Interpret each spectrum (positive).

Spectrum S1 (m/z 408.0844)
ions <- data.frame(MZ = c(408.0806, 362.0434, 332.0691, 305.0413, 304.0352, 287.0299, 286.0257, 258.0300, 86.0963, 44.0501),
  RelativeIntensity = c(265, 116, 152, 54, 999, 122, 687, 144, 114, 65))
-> [M+H]+ of C19H18ClNO7; best candidate, uncertain: CCOC(=O)c1c(COCC(=O)O)nc(C)c(C(=O)O)c1-c1ccccc1Cl. Class: Benzene and substituted derivatives. Confidence 0.66.
Peaks:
408.0806 precursor
332.0691 C17H15ClNO4+ (loss of C2H4O3)
304.0352 C15H11ClNO4+
286.0257 C15H9ClNO3+
258.0300 C14H9ClNO2+
86.0963 C5H12N+
44.0501 C2H6N+
Candidates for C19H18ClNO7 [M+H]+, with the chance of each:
CCOC(=O)c1c(COCC(=O)O)nc(C)c(C(=O)O)c1-c1ccccc1Cl 66%
CCOC(=O)c1c(C)nc(CO)c(C(=O)OCC(=O)O)c1-c1ccccc1Cl (in silico) 3%
not listed 31%

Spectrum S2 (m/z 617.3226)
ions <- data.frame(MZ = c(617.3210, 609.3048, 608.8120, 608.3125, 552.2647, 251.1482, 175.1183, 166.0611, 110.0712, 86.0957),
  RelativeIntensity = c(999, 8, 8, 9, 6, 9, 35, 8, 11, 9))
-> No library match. Formula: undetermined. Fragments with one fitting formula: 110.0712 C5H8N3+, 86.0957 C5H12N+.

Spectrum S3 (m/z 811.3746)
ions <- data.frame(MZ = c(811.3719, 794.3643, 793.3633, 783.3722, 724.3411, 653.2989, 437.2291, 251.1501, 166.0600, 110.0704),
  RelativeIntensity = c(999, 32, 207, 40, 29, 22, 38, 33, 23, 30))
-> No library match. Formula: undetermined. Precursor loses H2O to 793.3633. Fragments with one fitting formula: 166.0600 C7H8N3O2+, 110.0704 C5H8N3+.

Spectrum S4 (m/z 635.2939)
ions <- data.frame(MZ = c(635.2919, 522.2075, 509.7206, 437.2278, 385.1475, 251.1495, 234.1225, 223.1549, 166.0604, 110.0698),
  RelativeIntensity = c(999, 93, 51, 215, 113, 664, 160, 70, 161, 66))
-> Best ion formula, uncertain: C31H39N8O7+. Confidence 0.67.
Peaks:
635.2919 precursor
522.2075 C25H28N7O6+
385.1475 C17H19N7O4+•
251.1495 C12H19N4O2+
234.1225 C12H16N3O2+
223.1549 C11H19N4O+
166.0604 C7H8N3O2+

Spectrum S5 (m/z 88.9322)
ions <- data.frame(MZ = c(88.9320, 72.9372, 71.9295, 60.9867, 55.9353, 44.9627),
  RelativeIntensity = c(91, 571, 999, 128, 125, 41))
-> Reads as inorganic or metal-containing ion. Confidence 0.80.

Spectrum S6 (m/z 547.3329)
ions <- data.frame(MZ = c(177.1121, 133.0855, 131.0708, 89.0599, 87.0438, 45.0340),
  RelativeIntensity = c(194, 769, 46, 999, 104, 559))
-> [M+H]+ of C24H50O13, probably dodecaethylene glycol, OCCOCCOCCOCCOCCOCCOCCOCCOCCOCCOCCOCCO. Confidence 0.81.
Peaks:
177.1121 C8H17O4+ (*CCOCCOCCOCCO)
133.0855 C6H13O3+ (*CCOCCOCCO)
131.0708 C6H11O3+
89.0599 C4H9O2+ (*CCOCCO)
87.0438 C4H7O2+
45.0340 C2H5O+
Candidates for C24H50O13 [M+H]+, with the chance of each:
dodecaethylene glycol, OCCOCCOCCOCCOCCOCCOCCOCCOCCOCCOCCOCCO 81%
not listed 19%

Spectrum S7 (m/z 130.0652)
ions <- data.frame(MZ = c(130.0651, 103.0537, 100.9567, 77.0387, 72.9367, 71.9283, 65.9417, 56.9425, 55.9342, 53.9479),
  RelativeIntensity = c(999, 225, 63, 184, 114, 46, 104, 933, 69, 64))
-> Best ion formula, uncertain: C9H8N+. This spectrum alone may not be enough to confirm it.

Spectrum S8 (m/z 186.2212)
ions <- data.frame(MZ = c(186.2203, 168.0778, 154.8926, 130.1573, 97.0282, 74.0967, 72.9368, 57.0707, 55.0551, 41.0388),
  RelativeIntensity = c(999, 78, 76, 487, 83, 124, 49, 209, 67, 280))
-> Best ion formula, uncertain: C12H28N+. This spectrum alone may not be enough to confirm it.

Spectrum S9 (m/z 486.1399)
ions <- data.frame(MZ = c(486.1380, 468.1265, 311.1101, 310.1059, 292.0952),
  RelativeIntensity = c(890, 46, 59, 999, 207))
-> [M+H]+ of C24H23NO10; a weak lead is O=C(CCc1nc(-c2ccc(O)cc2)c(-c2ccccc2)o1)OC1OC(C(=O)O)C(O)C(O)C1O or something close to it. Confidence 0.52.
Peaks:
486.1380 precursor
468.1265 C24H22NO9+ (loss of H2O)
310.1059 C18H16NO4+
292.0952 C18H14NO3+
Candidates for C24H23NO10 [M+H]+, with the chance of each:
O=C(CCc1nc(-c2ccc(O)cc2)c(-c2ccccc2)o1)OC1OC(C(=O)O)C(O)C(O)C1O 36%
O=C(O)CCc1nc(-c2ccc(OC3OC(C(=O)O)C(O)C(O)C3O)cc2)c(-c2ccccc2)o1 14%
not listed 50%

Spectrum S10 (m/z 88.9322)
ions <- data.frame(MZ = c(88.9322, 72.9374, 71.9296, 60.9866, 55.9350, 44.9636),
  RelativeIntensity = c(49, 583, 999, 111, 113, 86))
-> Reads as inorganic or metal-containing ion. Confidence 0.80.

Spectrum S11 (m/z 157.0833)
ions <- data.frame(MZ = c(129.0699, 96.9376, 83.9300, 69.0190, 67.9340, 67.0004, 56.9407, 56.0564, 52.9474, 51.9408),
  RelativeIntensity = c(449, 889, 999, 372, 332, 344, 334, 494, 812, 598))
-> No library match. Formula: undetermined.

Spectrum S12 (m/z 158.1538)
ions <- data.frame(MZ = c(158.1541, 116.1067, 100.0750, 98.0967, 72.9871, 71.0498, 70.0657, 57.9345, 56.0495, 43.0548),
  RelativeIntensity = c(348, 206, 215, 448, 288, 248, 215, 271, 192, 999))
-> C9H20NO+; most likely C9H19NO as [M+H]+. No structure assigned. Confidence 0.90.
Peaks:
158.1541 precursor
116.1067 C6H14NO+ (loss of C3H6)
100.0750 C5H10NO+ (loss of C4H10)
98.0967 C6H12N+ (loss of C3H8O)
71.0498 C4H7O+ (loss of C5H13N)
70.0657 C4H8N+ (loss of C5H12O)
56.0495 C3H6N+
43.0548 C3H7+

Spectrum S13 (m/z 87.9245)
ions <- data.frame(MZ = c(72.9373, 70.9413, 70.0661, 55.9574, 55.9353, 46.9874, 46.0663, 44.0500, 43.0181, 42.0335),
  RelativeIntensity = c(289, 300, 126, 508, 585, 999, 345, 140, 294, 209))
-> Reads as inorganic or metal-containing ion. Confidence 0.80.

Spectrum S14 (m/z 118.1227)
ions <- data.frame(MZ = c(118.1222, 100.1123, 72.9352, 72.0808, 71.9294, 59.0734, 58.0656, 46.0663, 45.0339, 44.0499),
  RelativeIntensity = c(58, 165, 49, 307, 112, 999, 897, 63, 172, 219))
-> [M+H]+ of C6H15NO, probably N,N-Diethylethanolamine, CCN(CC)CCO. Confidence 0.79.
Peaks:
118.1222 precursor
100.1123 C6H14N+ (loss of H2O)
72.0808 C4H10N+ (loss of C2H6O)
58.0656 C3H8N+ (loss of C3H8O)
45.0339 C2H5O+ (loss of C4H11N)
44.0499 C2H6N+ (loss of C4H10O)
Candidates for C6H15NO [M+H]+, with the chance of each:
N,N-Diethylethanolamine, CCN(CC)CCO 79%
not listed 21%

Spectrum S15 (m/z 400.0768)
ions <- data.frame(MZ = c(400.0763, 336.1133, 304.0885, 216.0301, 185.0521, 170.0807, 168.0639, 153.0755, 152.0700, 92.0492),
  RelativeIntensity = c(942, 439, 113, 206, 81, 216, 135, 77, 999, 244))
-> [M+H]+ of C16H15F2N3O5S, probably COc1ccnc(CS(=O)(=O)c2nc3ccc(OC(F)F)cc3[nH]2)c1OC. Confidence 0.78.
Peaks:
400.0763 precursor
336.1133 C16H16F2N3O3+ (loss of O2S)
304.0885 C15H12F2N3O2+ (loss of CH4O3S)
216.0301 C8H7FNO5+
185.0521 C8H7F2N2O+ (*c1nc2ccc(OC(F)F)cc2[nH]1)
152.0700 C8H10NO2+ (*Cc1nccc(OC)c1OC)
92.0492 C6H6N+
Candidates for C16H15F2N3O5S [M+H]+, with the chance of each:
COc1ccnc(CS(=O)(=O)c2nc3ccc(OC(F)F)cc3[nH]2)c1OC 78%
not listed 22%

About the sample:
Organism: Homo sapiens
Acquired on: 6545 Q-TOF LC/MS
Study: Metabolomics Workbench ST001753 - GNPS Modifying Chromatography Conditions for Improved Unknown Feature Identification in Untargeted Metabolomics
Tags: GNPS
Repository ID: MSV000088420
